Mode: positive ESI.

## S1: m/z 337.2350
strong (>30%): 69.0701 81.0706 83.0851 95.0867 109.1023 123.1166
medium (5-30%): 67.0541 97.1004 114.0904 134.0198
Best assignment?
Best ion formula, uncertain: C20H33O4+. This spectrum alone may not be enough to confirm it. Confidence 0.65. Observed at 579 s.
Peaks: 67.0541: C5H7+ | 69.0701: C5H9+ | 81.0706: C6H9+ | 83.0851: C6H11+ | 95.0867: C7H11+ | 97.1004: C7H13+ | 109.1023: C8H13+ | 123.1166: C9H15+

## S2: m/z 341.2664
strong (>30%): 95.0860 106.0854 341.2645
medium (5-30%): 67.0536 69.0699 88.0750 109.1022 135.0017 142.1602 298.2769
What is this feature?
Small ions: 142.1602 C9H20N+, 109.1022 C8H13+, 95.0860 C7H11+, 88.0750 C4H10NO+, 69.0699 C5H9+. No formula scored well. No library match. Observed at 582 s.

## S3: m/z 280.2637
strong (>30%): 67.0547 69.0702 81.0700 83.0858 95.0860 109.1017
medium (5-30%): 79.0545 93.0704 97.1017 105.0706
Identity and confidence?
A weak lead: FA 18:2 amide, C18H33NO, [M+H]+. Confidence 0.51. Observed at 586 s.
Peaks: 67.0547: C5H7+ | 69.0702: C5H9+ | 79.0545: C6H7+ | 81.0700: C6H9+ | 83.0858: C6H11+ | 93.0704: C7H9+ | 95.0860: C7H11+ | 97.1017: C7H13+ | 105.0706: C8H9+ | 109.1017: C8H13+

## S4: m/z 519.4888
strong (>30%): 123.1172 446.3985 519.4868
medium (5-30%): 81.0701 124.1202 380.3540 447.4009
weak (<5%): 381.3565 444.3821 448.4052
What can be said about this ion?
C33H63N2O2+; most likely C33H62N2O2 as [M+H]+. No structure assigned. Confidence 0.79. Observed at 592 s.
Peaks: 81.0701: C6H9+ | 123.1172: C9H15+ | 380.3540: C24H46NO2+ | 446.3985: C29H52NO2+ (C4H11N lost) | 519.4868: C33H63N2O2+ precursor
Possible structures for C33H62N2O2 [M+H]+ (probability): CCCCCCCCCCCCCCCCCCCCC1CC(=O)N(C2CC(C)(C)NC(C)(C)C2)C1=O (in silico): 0.19 | not listed: 0.81

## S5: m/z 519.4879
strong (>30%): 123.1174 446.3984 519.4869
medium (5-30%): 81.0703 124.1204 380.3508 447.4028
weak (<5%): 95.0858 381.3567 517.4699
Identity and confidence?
C33H63N2O2+; most likely C33H62N2O2 as [M+H]+. No structure assigned. Confidence 0.79. Observed at 594 s.
Peaks: 81.0703: C6H9+ | 123.1174: C9H15+ | 446.3984: C29H52NO2+ (C4H11N lost) | 519.4869: C33H63N2O2+ precursor
Possible structures for C33H62N2O2 [M+H]+ (probability): CCCCCCCCCCCCCCCCCCCCC1CC(=O)N(C2CC(C)(C)NC(C)(C)C2)C1=O (in silico): 0.19 | not listed: 0.81

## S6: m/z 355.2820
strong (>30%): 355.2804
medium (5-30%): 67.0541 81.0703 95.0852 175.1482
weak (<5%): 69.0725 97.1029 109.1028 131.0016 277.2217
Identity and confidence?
Small ions: 95.0852 C7H11+, 81.0703 C6H9+, 67.0541 C5H7+. No formula scored well. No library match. Observed at 594 s.

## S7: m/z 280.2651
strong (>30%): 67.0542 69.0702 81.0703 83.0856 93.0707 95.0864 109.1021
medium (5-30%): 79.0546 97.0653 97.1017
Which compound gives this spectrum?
A weak lead: FA 18:2 amide, C18H33NO, [M+H]+. Confidence 0.51. Observed at 595 s.
Peaks: 67.0542: C5H7+ | 69.0702: C5H9+ | 79.0546: C6H7+ | 81.0703: C6H9+ | 83.0856: C6H11+ | 93.0707: C7H9+ | 95.0864: C7H11+ | 97.0653: C6H9O+ | 97.1017: C7H13+ | 109.1021: C8H13+

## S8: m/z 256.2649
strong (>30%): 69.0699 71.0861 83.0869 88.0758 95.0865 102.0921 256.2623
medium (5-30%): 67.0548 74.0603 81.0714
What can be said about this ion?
Small ions: 102.0921 C5H12NO+, 88.0758 C4H10NO+, 83.0869 C6H11+, 74.0603 C3H8NO+, 71.0861 C5H11+, 69.0699 C5H9+. Candidate ion formulas, none certain: C16H34NO+, score 0.40. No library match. Observed at 599 s.

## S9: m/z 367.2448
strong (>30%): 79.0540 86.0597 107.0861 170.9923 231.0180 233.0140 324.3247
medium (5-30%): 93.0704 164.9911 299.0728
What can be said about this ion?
Best ion formula, uncertain: C19H36NaO5+. Another ion of the same compound would help confirm this. Some main peaks are unassigned, so the spectrum may be mixed. Observed at 605 s.

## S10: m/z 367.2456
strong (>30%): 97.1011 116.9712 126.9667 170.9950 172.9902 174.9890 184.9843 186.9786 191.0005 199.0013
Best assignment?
Best ion formula, uncertain: C19H36NaO5+. Another ion of the same compound would help confirm this. Some main peaks are unassigned, so the spectrum may be mixed. Observed at 609 s.

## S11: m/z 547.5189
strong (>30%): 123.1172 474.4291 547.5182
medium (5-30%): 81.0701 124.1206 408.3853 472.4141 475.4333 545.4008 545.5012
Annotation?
Small ions: 123.1172 C9H15+, 81.0701 C6H9+. Candidate ion formulas, none certain: C35H67N2O2+, score 0.15. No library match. Observed at 612 s.

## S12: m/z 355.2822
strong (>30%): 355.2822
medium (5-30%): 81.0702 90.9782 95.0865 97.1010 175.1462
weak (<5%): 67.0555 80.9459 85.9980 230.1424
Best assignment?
Small ions: 97.1010 C7H13+, 95.0865 C7H11+, 81.0702 C6H9+, 67.0555 C5H7+. No formula scored well. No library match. Observed at 613 s.

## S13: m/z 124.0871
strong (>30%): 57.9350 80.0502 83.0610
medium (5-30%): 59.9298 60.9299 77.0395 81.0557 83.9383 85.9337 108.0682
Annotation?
Composition C6H10N3+; not identified further. Some main peaks are unassigned, so the spectrum may be mixed. Observed at 614 s.

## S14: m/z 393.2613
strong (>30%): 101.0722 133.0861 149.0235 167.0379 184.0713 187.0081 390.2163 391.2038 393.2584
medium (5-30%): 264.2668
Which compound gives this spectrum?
Small ions: 101.0722 C4H9N2O+. No formula scored well. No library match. Observed at 618 s.

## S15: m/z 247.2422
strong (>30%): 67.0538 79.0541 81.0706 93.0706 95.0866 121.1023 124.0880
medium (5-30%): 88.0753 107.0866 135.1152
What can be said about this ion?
Composition C18H31+; not identified further. Confidence 0.96. Observed at 623 s.
Peaks: 67.0538: C5H7+ | 79.0541: C6H7+ | 81.0706: C6H9+ | 93.0706: C7H9+ | 95.0866: C7H11+ | 107.0866: C8H11+ | 121.1023: C9H13+

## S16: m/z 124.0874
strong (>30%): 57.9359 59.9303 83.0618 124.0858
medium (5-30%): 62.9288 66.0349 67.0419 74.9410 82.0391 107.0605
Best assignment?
Best ion formula, uncertain: C6H10N3+. Some main peaks are unassigned, so the spectrum may be mixed. Observed at 626 s.

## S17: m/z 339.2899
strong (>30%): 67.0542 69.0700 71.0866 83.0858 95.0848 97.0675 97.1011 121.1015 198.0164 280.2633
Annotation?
Composition C21H39O3+; not identified further. Some main peaks are unassigned, so the spectrum may be mixed. Observed at 629 s.

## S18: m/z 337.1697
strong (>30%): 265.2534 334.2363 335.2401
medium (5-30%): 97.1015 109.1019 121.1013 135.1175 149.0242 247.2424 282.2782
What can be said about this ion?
Small ions: 135.1175 C10H15+, 121.1013 C9H13+, 109.1019 C8H13+, 97.1015 C7H13+. No formula scored well. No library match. Observed at 634 s.

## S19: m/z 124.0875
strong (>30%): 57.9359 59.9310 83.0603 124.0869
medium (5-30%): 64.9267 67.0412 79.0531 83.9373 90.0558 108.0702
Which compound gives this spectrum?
Best ion formula, uncertain: C6H10N3+. Observed at 636 s.

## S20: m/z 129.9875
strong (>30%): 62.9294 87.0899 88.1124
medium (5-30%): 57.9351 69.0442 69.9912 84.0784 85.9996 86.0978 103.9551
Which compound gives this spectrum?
No formula scored well. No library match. Observed at 642 s.

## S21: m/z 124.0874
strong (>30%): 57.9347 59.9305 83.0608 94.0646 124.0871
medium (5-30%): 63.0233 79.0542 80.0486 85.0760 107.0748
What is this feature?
Best ion formula, uncertain: C6H10N3+. Observed at 644 s.

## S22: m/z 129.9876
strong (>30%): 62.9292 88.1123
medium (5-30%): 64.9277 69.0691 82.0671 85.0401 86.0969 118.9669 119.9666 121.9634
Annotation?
No formula scored well. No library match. Observed at 646 s.

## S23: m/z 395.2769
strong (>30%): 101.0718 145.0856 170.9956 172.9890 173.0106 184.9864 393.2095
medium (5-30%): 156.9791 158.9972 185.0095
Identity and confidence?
Small ions: 101.0718 C4H9N2O+. No formula scored well. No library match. Observed at 654 s.

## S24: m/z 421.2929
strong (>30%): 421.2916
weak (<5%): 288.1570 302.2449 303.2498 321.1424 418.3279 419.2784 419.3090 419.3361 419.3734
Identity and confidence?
No formula scored well. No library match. Observed at 655 s.

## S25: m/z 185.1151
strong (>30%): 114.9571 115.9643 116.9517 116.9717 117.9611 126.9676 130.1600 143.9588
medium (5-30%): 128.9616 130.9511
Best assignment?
No formula scored well. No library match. Observed at 657 s.

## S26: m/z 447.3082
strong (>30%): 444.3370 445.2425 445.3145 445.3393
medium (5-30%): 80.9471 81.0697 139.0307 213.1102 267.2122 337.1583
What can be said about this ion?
Small ions: 81.0697 C6H9+. No formula scored well. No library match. Observed at 661 s.

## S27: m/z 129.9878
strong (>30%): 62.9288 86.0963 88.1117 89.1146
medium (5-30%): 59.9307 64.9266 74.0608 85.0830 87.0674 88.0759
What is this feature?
No formula scored well. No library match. Observed at 666 s.

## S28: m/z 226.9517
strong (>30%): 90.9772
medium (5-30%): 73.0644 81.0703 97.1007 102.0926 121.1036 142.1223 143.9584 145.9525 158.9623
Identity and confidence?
No formula scored well. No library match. Observed at 667 s.

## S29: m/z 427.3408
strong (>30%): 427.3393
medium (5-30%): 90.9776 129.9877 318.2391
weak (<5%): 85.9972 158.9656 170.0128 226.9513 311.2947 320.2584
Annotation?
No formula scored well. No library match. Observed at 669 s.

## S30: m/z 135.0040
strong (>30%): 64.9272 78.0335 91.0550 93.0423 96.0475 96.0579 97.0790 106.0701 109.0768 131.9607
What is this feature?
No formula scored well. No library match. Observed at 679 s.

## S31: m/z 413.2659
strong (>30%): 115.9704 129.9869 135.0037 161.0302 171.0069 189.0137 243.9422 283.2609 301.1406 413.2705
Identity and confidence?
Best ion formula, uncertain: C24H38NaO4+. Observed at 683 s.

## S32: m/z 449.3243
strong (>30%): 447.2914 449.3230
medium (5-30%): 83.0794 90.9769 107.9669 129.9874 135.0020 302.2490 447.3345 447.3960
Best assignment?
No formula scored well. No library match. Observed at 690 s.

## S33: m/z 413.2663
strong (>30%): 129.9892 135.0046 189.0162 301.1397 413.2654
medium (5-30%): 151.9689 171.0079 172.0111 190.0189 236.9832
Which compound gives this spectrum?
Composition C24H38NaO4+; not identified further. Observed at 692 s.

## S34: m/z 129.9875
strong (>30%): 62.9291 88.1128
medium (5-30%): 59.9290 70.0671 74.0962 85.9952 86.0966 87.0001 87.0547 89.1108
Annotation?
No formula scored well. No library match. Observed at 693 s.

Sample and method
Species: Penicillium camemberti
MS platform: impact
This injection: treatment: monoculture (no partner); medium: cheese curd agar; strain: SAM3
Title: Fungi IKproject pooledbiologicalreplicates MS2
Repository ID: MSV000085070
